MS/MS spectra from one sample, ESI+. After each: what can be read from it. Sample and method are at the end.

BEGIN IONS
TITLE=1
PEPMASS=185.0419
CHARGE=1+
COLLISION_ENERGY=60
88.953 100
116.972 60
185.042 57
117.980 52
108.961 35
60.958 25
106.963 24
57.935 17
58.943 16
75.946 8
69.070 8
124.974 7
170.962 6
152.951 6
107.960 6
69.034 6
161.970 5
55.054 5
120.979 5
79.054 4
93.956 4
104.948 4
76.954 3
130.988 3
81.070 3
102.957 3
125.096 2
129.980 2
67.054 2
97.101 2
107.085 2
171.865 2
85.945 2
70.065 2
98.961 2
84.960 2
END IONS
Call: Likely inorganic or metal-containing ion. May be an in-source fragment. (p = 0.80). It comes off at 9.3 min.

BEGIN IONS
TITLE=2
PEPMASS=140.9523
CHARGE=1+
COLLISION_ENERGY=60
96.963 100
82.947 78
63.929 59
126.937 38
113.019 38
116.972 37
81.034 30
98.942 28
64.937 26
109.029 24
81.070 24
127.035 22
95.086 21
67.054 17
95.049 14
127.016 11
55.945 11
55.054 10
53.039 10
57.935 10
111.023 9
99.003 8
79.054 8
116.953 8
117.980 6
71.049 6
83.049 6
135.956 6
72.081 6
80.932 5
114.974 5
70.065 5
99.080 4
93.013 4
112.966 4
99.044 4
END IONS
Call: Likely inorganic or metal-containing ion. (p = 0.80). It comes off at 9.1 min.

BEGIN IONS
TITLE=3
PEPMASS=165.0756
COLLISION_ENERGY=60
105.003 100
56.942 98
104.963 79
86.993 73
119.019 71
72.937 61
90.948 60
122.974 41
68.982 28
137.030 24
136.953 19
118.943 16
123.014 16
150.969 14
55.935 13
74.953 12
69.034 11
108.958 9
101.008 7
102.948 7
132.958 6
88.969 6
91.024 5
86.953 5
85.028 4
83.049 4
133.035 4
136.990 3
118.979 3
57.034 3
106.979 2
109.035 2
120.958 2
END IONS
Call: Ion C6H13O5+, likely [M+H]+ of C6H12O5; structure open. Much of the strong signal is not assigned to this ion. The spectrum may be mixed. It comes off at 9.2 min.

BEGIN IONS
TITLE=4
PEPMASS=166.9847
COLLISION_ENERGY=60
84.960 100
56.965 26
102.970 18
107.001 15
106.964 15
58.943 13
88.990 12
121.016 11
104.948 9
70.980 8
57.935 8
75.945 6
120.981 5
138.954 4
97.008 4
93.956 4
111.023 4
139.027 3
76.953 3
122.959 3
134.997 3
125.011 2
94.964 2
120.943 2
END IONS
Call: Likely inorganic or metal-containing ion. (p = 0.80) The spectrum may be mixed. It comes off at 9.1 min.

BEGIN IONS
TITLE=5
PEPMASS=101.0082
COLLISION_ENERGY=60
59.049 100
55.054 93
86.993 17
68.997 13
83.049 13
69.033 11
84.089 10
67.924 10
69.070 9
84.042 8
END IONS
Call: Formula: undetermined. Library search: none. It comes off at 9.2 min.

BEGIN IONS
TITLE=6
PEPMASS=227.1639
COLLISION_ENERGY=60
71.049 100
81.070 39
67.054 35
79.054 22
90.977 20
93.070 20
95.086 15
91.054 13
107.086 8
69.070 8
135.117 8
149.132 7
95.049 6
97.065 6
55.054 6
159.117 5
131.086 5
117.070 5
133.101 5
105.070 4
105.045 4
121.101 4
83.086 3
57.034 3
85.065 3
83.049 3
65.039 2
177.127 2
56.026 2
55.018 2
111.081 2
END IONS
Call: A weak lead: FA 12:2;O methyl ester, C13H22O3, [M+H]+. (p = 0.58). It comes off at 9.3 min.
Annotated peaks: 159.117 C12H15+ (CH8O3 lost); 149.132 C11H17+ (C2H6O3 lost); 135.117 C10H15+ (C3H8O3 lost); 133.101 C10H13+ (C3H10O3 lost); 131.086 C10H11+ (C3H12O3 lost); 117.070 C9H9+; 107.086 C8H11+; 105.070 C8H9+; 97.065 C6H9O+; 95.086 C7H11+; 95.049 C6H7O+; 93.070 C7H9+; 91.054 C7H7+; 81.070 C6H9+; 79.054 C6H7+; 71.049 C4H7O+; 69.070 C5H9+; 67.054 C5H7+; 55.054 C4H7+

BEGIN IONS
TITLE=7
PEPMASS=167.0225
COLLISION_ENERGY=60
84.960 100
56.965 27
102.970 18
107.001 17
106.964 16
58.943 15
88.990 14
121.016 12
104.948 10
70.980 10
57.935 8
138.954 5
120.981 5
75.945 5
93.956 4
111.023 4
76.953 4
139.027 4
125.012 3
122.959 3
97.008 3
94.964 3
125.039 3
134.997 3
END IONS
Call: Likely inorganic or metal-containing ion. (p = 0.80) The spectrum may be mixed. It comes off at 9.2 min.

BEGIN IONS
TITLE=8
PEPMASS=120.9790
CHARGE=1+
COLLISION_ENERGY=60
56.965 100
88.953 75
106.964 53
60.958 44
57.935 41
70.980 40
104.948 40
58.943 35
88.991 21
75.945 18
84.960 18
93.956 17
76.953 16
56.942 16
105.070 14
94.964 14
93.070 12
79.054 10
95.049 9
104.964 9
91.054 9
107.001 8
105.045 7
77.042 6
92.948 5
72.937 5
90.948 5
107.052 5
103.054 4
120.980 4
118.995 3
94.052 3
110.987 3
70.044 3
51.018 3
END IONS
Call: Likely inorganic or metal-containing ion. (p = 0.80). It comes off at 9.2 min.

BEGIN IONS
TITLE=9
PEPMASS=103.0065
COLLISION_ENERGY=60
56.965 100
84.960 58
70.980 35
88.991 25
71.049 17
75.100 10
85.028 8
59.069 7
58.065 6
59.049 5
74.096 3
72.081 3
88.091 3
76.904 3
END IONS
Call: Likely inorganic or metal-containing ion. (p = 0.80) The spectrum may be mixed. It comes off at 9.2 min.

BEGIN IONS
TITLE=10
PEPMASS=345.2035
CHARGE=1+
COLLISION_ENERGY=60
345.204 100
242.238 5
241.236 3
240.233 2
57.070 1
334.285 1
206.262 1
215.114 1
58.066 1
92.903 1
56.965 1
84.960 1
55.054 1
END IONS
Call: Ion formula C19H30NaO4+; adduct and structure open. Another ion of the same compound would help confirm this. It comes off at 9.3 min.

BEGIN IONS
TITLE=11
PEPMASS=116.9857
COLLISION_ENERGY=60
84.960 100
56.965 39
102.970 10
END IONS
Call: Likely inorganic or metal-containing ion. (p = 0.80). It comes off at 9.2 min.

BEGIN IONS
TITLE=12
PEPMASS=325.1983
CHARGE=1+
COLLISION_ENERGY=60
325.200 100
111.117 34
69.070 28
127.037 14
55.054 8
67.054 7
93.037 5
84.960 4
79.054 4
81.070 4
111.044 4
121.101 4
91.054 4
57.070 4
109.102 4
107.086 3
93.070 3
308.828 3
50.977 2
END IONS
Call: Ion C16H30NaO5+, likely [M+Na]+ of C16H30O5; structure open. (p = 0.86). It comes off at 9.1 min.
Annotated peaks: 325.200 C16H30NaO5+ precursor; 127.037 C4H8NaO3+; 121.101 C9H13+; 111.117 C8H15+; 111.044 C6H7O2+; 109.102 C8H13+; 107.086 C8H11+; 93.070 C7H9+; 91.054 C7H7+; 81.070 C6H9+; 79.054 C6H7+; 69.070 C5H9+; 67.054 C5H7+; 57.070 C4H9+; 55.054 C4H7+

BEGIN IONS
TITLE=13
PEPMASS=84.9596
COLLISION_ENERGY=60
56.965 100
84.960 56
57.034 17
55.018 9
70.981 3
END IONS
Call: Likely inorganic or metal-containing ion. (p = 0.80). It comes off at 9.2 min.

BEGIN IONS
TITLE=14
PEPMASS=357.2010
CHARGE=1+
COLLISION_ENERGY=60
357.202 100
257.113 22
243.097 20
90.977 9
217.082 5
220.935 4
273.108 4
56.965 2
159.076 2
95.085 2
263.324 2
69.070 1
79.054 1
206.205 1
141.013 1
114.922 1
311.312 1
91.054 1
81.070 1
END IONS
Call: Fragments with one fitting formula: 95.085 C7H11+, 91.054 C7H7+, 81.070 C6H9+, 79.054 C6H7+, 69.070 C5H9+. Formula: undetermined. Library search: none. It comes off at 9.3 min.

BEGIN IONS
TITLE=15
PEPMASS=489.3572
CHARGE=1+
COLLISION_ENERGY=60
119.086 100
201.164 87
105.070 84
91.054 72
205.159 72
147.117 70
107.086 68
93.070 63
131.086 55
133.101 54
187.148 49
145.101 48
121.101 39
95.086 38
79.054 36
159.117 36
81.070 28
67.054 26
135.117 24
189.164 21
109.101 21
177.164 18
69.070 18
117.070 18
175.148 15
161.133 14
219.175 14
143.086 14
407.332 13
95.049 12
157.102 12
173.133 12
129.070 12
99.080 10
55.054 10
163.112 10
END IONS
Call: Ion C30H49O5+, likely [M+H]+ of C30H48O5; structure open. (p = 0.97). It comes off at 9.1 min.
Possible structures for C30H48O5 [M+H]+ (probability): euscaphic acid, CC1CCC2(C(=O)O)CCC3(C)C(=CCC4C5(C)CC(O)C(O)C(C)(C)C5CCC43C)C2C1(C)O 0.11; Asiatic Acid, CC1CCC2(C(=O)O)CCC3(C)C(=CCC4C5(C)CC(O)C(O)C(C)(CO)C5CCC43C)C2C1C 0.09; CC1CC(C(=O)O)C2CCC3(C)C(=CCC4C5(C)CC(O)C(O)C(C)(CO)C5CCC43C)C2C1C 0.05; CC1CCC2(C(=O)O)CCC3(C)C(=CCC4C5(C)CCC(O)(O)C(C)(CO)C5CCC43C)C2C1C 0.03; arjunic acid, CC1(C)CCC2(C(=O)O)CCC3(C)C(=CCC4C5(C)CC(O)C(O)C(C)(C)C5CCC43C)C2C1O 0.03; something else 0.69
Annotated peaks: 407.332 C29H43O+ (CH6O4 lost); 219.175 C15H23O+; 205.159 C14H21O+; 201.164 C15H21+; 189.164 C14H21+; 187.148 C14H19+; 177.164 C13H21+; 175.148 C13H19+; 173.133 C13H17+; 163.112 C11H15O+; 161.133 C12H17+; 159.117 C12H15+; 157.102 C12H13+; 147.117 C11H15+; 145.101 C11H13+; 143.086 C11H11+; 135.117 C10H15+; 133.101 C10H13+; 131.086 C10H11+; 129.070 C10H9+; 121.101 C9H13+; 119.086 C9H11+; 117.070 C9H9+; 109.101 C8H13+; 107.086 C8H11+; 105.070 C8H9+; 99.080 C6H11O+; 95.086 C7H11+; 95.049 C6H7O+; 93.070 C7H9+; 91.054 C7H7+; 81.070 C6H9+; 79.054 C6H7+; 69.070 C5H9+; 67.054 C5H7+; 55.054 C4H7+

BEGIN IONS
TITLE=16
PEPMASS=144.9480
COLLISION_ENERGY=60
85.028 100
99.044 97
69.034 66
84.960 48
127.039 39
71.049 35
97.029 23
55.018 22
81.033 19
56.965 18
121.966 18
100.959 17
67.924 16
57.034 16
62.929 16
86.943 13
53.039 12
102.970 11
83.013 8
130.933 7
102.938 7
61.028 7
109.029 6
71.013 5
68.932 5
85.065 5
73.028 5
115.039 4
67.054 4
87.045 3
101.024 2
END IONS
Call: Likely inorganic or metal-containing ion. (p = 0.80) The spectrum may be mixed. It comes off at 9.1 min.

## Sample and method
Organism or sample type: Cormus domestica
Acquired on: Thermo Q Exactive Orbitrap
Preparation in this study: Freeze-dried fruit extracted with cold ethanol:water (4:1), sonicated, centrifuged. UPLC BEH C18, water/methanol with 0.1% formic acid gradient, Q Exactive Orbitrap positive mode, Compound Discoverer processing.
This injection: extract: ethanol:water 4:1; method: positive mode, data-dependent top5 MS2; material: fruit; time: T3 (ripening stage 3); chromatography: Reversed phase; ACQUITY UPLC BEH C18 (100 x 2.1mm,1.7um)
Data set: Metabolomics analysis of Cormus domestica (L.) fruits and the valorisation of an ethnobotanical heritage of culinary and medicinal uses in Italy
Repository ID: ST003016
